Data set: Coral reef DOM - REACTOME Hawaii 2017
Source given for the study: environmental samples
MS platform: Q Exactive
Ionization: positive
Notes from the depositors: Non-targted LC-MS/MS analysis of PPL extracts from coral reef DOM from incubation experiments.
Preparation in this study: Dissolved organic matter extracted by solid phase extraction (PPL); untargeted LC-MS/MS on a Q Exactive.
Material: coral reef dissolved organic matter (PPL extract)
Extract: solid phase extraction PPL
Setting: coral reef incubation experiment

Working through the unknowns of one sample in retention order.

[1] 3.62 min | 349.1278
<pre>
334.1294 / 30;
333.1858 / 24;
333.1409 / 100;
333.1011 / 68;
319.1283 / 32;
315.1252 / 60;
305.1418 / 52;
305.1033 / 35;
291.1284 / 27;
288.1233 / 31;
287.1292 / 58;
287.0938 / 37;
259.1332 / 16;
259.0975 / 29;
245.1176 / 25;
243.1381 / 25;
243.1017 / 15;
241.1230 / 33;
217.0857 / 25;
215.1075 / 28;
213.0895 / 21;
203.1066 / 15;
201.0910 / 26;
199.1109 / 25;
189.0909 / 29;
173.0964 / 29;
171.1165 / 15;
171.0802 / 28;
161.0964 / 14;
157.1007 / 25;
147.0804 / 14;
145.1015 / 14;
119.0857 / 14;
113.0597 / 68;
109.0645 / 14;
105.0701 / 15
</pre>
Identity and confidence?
Low-mass fragments fit 171.1165 C13H15+, 157.1007 C12H13+, 113.0597 C6H9O2+. Formula: undetermined. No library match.

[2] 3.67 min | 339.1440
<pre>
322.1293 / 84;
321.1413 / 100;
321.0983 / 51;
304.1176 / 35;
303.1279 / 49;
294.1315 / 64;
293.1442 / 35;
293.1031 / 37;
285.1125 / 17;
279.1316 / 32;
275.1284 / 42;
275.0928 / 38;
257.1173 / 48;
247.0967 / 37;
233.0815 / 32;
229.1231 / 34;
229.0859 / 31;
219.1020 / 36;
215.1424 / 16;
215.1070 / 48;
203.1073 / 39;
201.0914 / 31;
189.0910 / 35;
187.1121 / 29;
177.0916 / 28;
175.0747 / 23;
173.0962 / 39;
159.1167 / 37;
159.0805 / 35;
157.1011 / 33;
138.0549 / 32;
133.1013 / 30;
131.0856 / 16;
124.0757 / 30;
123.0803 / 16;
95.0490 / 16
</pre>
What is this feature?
Low-mass fragments fit 159.1167 C12H15+, 157.1011 C12H13+, 138.0549 C7H8NO2+. Formula: undetermined. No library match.

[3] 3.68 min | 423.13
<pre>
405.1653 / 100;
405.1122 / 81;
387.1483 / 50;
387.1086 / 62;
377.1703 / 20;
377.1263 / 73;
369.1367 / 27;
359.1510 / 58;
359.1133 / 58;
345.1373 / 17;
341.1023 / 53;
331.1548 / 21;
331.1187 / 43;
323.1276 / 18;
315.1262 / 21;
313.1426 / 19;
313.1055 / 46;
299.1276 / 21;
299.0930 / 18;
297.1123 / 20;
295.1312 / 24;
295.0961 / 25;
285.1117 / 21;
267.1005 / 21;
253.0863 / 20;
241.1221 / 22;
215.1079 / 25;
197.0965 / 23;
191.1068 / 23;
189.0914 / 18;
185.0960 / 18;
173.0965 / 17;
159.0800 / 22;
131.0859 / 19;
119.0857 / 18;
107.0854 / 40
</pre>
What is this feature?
Reads as metal adduct ion. Estimated probability 0.65.

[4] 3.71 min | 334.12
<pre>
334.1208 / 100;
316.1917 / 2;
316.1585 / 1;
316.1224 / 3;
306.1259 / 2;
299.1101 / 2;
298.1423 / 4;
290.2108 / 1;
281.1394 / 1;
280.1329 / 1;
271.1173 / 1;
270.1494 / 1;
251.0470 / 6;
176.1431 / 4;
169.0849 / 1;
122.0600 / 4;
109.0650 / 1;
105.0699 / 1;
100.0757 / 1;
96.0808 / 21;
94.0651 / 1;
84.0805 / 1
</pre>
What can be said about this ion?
Low-mass fragments fit 122.0600 C7H8NO+, 96.0808 C6H10N+. Formula: undetermined. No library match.

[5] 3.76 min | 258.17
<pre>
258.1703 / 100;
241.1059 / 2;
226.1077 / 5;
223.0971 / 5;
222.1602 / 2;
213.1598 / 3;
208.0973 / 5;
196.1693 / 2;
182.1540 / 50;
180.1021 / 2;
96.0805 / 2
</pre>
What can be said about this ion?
Formula: undetermined. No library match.

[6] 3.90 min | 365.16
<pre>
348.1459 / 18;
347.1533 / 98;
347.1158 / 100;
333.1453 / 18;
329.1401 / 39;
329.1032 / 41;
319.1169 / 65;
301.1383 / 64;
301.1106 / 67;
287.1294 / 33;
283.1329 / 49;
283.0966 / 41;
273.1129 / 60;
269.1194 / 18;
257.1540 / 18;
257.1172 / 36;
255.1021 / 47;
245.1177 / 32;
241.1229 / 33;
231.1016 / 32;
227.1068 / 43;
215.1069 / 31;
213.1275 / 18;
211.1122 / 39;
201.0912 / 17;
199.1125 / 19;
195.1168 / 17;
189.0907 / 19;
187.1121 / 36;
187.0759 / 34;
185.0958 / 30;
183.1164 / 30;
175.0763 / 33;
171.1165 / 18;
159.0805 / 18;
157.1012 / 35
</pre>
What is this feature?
Low-mass fragments fit 171.1165 C13H15+, 157.1012 C12H13+. Formula: undetermined. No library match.

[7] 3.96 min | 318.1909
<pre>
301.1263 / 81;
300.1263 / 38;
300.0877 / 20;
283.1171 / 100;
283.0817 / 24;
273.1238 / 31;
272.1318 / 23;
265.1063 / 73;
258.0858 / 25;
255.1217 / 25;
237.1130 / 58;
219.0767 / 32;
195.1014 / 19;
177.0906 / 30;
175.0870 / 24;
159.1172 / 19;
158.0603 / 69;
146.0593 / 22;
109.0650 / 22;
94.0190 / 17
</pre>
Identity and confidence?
Low-mass fragments fit 159.1172 C12H15+, 109.0650 C7H9O+. Formula: undetermined. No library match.

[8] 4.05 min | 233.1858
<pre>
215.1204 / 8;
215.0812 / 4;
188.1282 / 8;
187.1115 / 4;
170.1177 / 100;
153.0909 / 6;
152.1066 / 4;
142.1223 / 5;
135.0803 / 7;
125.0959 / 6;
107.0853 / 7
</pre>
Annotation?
Low-mass fragments fit 142.1223 C8H16NO+, 125.0959 C8H13O+. Formula: undetermined. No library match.

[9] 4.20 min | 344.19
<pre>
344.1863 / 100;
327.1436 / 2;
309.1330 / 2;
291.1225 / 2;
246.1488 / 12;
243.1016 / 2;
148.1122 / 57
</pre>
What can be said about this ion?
Low-mass fragments fit 148.1122 C10H14N+. Formula: undetermined. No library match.

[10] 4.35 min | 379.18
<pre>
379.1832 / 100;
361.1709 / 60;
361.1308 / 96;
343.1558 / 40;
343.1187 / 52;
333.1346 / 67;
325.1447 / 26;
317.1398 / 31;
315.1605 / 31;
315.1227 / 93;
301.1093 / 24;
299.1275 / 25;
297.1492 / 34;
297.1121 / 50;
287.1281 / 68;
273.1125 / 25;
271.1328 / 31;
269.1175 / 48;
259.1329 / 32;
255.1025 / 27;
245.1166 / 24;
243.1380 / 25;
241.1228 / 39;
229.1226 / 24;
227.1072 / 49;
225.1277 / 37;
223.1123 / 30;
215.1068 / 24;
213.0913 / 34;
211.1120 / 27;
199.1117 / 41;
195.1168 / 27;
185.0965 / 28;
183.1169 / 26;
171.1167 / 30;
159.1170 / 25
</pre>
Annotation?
Low-mass fragments fit 171.1167 C13H15+, 159.1170 C12H15+. Formula: undetermined. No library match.

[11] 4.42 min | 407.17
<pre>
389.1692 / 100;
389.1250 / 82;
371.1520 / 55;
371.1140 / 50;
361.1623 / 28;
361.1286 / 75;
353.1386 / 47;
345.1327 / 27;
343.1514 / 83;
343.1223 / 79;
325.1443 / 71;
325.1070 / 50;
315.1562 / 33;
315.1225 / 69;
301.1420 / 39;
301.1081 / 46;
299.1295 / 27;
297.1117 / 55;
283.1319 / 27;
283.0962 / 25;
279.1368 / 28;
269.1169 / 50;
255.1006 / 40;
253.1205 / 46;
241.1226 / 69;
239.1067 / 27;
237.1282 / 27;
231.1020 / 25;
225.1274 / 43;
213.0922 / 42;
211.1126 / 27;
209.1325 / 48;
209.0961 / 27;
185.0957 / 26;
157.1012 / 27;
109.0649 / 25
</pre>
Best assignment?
Low-mass fragments fit 157.1012 C12H13+, 109.0649 C7H9O+. Formula: undetermined. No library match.

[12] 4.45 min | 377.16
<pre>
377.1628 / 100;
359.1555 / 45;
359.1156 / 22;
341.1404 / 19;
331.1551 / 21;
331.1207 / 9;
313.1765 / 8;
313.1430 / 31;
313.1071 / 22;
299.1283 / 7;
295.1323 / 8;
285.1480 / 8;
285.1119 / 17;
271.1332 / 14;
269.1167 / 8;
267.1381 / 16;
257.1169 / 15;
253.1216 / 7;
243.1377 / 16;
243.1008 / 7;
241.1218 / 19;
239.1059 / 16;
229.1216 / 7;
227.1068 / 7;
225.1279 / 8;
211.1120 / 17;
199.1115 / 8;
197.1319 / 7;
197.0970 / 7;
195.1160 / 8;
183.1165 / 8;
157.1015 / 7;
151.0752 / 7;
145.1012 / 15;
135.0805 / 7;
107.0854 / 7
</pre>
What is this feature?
Low-mass fragments fit 145.1012 C11H13+, 135.0805 C9H11O+, 107.0854 C8H11+. Formula: undetermined. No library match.

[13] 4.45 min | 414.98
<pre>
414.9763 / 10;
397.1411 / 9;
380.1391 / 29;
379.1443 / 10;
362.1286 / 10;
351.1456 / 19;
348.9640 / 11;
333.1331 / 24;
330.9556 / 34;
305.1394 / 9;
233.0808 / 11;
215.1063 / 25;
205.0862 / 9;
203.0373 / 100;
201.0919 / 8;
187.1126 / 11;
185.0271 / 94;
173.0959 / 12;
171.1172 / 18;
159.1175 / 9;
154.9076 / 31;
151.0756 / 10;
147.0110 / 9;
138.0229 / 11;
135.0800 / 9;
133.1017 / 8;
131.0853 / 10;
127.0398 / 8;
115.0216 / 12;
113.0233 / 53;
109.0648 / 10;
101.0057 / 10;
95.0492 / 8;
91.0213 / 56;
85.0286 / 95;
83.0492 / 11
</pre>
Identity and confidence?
Low-mass fragments fit 171.1172 C13H15+, 113.0233 C5H5O3+, 85.0286 C4H5O2+. Formula: undetermined. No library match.

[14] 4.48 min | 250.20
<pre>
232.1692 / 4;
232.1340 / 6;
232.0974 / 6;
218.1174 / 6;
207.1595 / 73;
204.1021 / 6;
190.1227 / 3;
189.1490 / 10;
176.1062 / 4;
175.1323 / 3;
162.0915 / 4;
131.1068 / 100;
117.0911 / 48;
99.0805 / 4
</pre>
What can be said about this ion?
Low-mass fragments fit 131.1068 C7H15O2+, 117.0911 C6H13O2+. Formula: undetermined. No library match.

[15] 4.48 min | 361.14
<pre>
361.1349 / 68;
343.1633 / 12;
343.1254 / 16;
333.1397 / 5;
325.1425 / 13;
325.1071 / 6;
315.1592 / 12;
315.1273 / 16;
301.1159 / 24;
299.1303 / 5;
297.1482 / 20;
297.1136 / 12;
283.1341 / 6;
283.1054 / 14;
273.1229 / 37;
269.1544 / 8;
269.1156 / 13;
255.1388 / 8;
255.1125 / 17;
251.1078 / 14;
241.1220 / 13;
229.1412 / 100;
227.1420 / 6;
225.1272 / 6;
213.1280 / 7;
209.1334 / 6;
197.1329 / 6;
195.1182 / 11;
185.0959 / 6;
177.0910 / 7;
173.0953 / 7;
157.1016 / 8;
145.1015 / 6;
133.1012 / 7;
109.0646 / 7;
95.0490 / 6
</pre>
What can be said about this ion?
Low-mass fragments fit 157.1016 C12H13+, 133.1012 C10H13+, 109.0646 C7H9O+. Formula: undetermined. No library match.

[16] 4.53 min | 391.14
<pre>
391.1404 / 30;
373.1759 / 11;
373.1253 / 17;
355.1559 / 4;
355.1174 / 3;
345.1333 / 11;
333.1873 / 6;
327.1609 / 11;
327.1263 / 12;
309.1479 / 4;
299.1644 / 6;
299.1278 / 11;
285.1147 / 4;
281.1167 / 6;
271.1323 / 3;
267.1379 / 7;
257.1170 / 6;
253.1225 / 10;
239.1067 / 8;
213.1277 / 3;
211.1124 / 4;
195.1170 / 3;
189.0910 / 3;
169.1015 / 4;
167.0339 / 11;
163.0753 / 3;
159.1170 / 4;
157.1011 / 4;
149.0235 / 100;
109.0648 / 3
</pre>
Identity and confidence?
Formula: undetermined. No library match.
